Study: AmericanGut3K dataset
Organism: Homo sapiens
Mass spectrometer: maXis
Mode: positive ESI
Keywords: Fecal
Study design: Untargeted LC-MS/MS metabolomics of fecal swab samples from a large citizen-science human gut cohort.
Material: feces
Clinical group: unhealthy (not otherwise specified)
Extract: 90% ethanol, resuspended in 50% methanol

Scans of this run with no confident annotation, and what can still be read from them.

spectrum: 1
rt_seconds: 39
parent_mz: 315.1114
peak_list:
  122.0692: 36
  131.0151: 11  # C5H7O2S+ (loss of C7H12N4O2)
  137.0820: 3  # C6H9N4+ (loss of C6H10O4S)
  139.0979: 7  # C6H11N4+ (loss of C6H8O4S)
  140.1015: 3
  167.0918: 15  # C7H11N4O+ (loss of C5H8O3S)
  179.0493: 6
  183.0590: 8  # C8H11N2OS+ (loss of C4H8N2O3)
  191.1246: 4
  192.0522: 3
  210.0685: 14  # C9H12N3OS+ (loss of C3H7NO3)
  211.0700: 4
  220.0748: 9  # C7H14N3O3S+ (loss of C5H5NO)
  251.0931: 36
  269.1023: 31
  270.1084: 4
  297.1030: 6
  315.1100: 100  # C12H19N4O4S+ precursor
Assignment: Tentative composition C12H19N4O4S+.
Chance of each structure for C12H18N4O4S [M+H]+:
0.12 CC(=C(CCO)S(=O)O)N(C=O)Cc1cnc(C)nc1N
0.88 something else

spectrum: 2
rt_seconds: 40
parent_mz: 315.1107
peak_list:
  122.0704: 56  # C6H8N3+ (loss of C6H11NO4S)
  131.0142: 11
  138.0656: 6  # C6H8N3O+ (loss of C6H11NO3S)
  139.0975: 18  # C6H11N4+ (loss of C6H8O4S)
  167.0907: 10
  175.0970: 4
  179.0468: 5
  183.0570: 4
  192.0584: 6  # C9H10N3S+ (loss of C3H9NO4)
  210.0684: 26  # C9H12N3OS+ (loss of C3H7NO3)
  220.0782: 9  # C10H12N4S+•
  233.0852: 4
  249.1356: 4  # C12H17N4O2+ (loss of H2O2S)
  251.0963: 50  # C11H15N4OS+ (loss of CH2O2 + H2O)
  269.1054: 29  # C11H17N4O2S+ (loss of CH2O2)
  270.1061: 4
  297.1035: 7
  315.1113: 100  # C12H19N4O4S+ precursor
Assignment: Tentative composition C12H19N4O4S+.
Chance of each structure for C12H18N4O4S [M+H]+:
0.12 CC(=C(CCO)S(=O)O)N(C=O)Cc1cnc(C)nc1N
0.88 something else

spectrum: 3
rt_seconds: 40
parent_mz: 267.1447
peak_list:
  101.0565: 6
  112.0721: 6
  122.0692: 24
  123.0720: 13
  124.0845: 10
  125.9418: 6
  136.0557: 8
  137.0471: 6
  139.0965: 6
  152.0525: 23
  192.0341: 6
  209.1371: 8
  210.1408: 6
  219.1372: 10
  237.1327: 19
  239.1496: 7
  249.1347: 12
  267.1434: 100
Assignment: Precursor loses H2O to 249.1347, CO to 239.1496, CH2O to 237.1327.

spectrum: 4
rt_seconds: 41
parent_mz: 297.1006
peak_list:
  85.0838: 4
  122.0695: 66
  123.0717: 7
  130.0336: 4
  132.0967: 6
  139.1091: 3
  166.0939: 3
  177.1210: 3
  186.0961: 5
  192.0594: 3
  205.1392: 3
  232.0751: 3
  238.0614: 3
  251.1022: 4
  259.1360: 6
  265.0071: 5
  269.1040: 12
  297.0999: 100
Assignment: Tentative composition C12H17N4O3S+. A better scan would help confirm this.

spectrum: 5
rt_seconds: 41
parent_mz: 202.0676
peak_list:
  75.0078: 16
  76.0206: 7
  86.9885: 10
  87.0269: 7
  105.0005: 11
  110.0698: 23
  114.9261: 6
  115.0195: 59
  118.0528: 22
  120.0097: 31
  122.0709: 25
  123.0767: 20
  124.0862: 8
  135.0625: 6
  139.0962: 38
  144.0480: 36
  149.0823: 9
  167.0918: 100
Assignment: Small ions: 75.0078 C2H3O3+.

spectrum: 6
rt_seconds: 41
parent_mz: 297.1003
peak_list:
  81.0432: 3
  119.0452: 3  # C3H7N2O3+ (loss of C9H10N2S)
  121.0735: 2
  122.0691: 53
  123.0780: 5
  130.0298: 4
  138.0972: 3
  144.0480: 2  # C6H10NOS+ (loss of C6H7N3O2)
  161.0435: 4
  195.1499: 3
  233.0762: 2
  251.0899: 3
  252.0803: 2  # C11H14N3O2S+ (loss of CH3NO)
  256.1143: 3
  261.0955: 2
  269.1055: 4  # C11H17N4O2S+ (loss of CO)
  273.0388: 2
  297.0988: 100  # C12H17N4O3S+ precursor
Assignment: Tentative composition C12H17N4O3S+. A better scan would help confirm this.

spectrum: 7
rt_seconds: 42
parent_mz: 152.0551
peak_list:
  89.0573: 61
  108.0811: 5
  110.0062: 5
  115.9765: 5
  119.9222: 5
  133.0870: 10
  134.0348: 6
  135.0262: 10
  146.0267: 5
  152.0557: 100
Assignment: Tentative composition C4H10NO5+. A better scan would help confirm this.

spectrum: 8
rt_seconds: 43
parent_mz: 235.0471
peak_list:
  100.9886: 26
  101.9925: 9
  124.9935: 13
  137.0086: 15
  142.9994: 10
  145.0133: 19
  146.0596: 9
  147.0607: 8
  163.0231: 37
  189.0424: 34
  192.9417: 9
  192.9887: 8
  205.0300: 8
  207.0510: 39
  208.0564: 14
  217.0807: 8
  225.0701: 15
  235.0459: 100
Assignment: Likely metal adduct ion. A better scan would help confirm this.

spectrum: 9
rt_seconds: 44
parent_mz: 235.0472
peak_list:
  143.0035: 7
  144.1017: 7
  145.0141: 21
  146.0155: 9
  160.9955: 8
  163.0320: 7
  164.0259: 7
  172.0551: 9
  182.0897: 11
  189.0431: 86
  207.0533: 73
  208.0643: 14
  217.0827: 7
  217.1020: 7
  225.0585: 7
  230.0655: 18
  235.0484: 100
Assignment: Likely metal adduct ion. A better scan would help confirm this.

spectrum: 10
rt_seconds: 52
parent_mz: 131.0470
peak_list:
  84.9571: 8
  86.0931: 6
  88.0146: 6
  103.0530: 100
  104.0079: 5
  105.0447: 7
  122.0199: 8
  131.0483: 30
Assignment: Precursor loses CO to 103.0530.

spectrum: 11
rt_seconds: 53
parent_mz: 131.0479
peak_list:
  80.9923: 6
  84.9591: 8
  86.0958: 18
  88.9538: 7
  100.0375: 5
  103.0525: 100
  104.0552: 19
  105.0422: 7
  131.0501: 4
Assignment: Precursor loses CO to 103.0525.

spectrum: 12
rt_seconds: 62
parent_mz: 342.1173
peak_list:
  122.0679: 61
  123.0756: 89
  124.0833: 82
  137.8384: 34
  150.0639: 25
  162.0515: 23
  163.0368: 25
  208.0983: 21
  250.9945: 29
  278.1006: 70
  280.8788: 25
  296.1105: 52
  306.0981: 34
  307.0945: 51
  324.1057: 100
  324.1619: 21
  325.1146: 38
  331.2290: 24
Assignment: Precursor loses H2O to 324.1057, CH2O2 to 296.1105, CH2O2 + H2O to 278.1006.

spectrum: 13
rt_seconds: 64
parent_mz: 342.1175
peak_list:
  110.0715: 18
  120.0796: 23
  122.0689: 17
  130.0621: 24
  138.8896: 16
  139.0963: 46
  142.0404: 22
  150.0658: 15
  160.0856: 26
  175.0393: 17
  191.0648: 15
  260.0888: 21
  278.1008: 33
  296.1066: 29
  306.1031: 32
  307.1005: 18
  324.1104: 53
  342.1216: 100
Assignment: Precursor loses CH2O2 + H2O to 278.1008.

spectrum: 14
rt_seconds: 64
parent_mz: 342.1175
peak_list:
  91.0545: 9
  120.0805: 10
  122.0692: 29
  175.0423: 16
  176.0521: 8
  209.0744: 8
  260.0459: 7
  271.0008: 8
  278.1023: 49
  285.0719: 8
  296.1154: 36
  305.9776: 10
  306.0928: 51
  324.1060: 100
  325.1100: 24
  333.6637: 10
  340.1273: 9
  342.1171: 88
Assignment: Precursor loses H2O to 324.1060, CH2O2 + H2O to 278.1023. Small ions: 120.0805 C8H10N+, 91.0545 C7H7+.

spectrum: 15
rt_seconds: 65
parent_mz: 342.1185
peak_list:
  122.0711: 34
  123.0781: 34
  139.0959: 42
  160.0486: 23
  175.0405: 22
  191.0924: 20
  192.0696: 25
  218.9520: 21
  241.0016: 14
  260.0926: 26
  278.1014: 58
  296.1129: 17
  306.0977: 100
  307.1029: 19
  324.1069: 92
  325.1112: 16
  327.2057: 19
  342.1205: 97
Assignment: Precursor loses H2O to 324.1069, 2 H2O to 306.0977, CH2O2 to 296.1129, CH2O2 + H2O to 278.1014.

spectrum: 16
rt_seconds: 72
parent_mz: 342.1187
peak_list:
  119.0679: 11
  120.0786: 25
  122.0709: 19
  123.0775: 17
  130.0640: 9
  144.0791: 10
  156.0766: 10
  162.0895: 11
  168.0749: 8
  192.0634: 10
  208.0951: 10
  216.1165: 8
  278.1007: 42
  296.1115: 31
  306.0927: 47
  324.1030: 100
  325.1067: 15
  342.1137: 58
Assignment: Precursor loses CH2O2 to 296.1115, CH2O2 + H2O to 278.1007.

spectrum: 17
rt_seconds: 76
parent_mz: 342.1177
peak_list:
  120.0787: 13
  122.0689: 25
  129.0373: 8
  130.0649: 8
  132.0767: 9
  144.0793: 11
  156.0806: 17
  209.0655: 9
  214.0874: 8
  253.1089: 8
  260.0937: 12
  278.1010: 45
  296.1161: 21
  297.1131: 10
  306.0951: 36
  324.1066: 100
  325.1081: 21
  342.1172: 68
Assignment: Precursor loses H2O to 324.1066, 2 H2O to 306.0951, CH2O2 + H2O to 278.1010. Small ions: 156.0806 C11H10N+, 130.0649 C9H8N+.

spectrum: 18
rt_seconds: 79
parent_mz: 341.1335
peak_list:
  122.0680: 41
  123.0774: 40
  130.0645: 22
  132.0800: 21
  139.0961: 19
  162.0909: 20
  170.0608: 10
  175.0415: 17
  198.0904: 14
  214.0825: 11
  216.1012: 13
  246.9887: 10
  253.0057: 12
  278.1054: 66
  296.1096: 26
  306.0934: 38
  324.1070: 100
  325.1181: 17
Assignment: Precursor loses NH3 to 324.1070. Small ions: 132.0800 C9H10N+, 130.0645 C9H8N+. Commonly read as 130.0645 (indole methylene), though other structures fit.

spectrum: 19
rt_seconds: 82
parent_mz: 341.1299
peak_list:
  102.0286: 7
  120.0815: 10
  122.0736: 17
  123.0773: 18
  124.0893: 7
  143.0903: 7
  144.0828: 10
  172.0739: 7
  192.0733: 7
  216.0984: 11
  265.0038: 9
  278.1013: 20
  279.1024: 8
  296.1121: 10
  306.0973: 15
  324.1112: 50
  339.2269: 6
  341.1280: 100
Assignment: Small ions: 120.0815 C8H10N+. Commonly read as 120.0815 (phenylalanine immonium), though other structures fit.

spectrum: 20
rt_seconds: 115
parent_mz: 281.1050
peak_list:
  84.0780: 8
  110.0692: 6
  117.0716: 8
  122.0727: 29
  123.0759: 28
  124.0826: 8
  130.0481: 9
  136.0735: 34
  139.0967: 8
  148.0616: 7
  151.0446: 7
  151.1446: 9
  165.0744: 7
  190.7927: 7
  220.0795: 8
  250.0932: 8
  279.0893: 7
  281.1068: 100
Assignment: Tentative composition C12H17N4O2S+. A better scan would help confirm this.

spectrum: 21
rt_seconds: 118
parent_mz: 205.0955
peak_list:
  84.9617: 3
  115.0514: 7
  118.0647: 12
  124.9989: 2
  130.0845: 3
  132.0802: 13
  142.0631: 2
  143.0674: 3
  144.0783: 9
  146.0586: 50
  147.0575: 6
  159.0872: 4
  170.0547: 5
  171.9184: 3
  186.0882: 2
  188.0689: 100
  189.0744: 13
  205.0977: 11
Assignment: Precursor loses NH3 to 188.0689. Small ions: 132.0802 C9H10N+, 118.0647 C8H8N+.

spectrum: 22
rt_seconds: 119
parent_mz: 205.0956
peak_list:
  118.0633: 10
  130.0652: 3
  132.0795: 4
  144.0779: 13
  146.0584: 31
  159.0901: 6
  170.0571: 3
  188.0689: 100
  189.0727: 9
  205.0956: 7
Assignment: Tentative composition C11H13N2O2+. A better scan would help confirm this.

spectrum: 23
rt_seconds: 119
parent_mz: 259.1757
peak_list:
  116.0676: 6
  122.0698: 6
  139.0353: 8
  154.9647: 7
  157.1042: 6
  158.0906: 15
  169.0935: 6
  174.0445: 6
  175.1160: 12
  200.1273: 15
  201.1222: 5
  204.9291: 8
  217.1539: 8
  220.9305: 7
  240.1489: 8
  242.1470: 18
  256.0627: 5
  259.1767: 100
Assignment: Tentative composition C11H23N4O3+. A better scan would help confirm this.

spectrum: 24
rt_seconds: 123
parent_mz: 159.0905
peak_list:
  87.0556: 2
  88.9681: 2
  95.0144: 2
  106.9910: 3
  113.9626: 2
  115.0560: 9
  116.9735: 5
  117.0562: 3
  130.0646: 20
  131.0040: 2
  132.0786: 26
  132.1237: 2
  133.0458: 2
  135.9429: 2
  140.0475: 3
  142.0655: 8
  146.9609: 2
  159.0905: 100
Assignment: Tentative composition C10H11N2+. A better scan would help confirm this.

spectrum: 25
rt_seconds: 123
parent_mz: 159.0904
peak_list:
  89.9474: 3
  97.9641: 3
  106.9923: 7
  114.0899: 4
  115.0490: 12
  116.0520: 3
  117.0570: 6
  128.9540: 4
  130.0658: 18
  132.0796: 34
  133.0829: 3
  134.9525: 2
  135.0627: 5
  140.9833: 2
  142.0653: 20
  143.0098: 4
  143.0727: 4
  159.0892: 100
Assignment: Precursor loses HCN to 132.0796. Small ions: 142.0653 C10H8N+, 130.0658 C9H8N+. Commonly read as 130.0658 (indole methylene), though other structures fit.
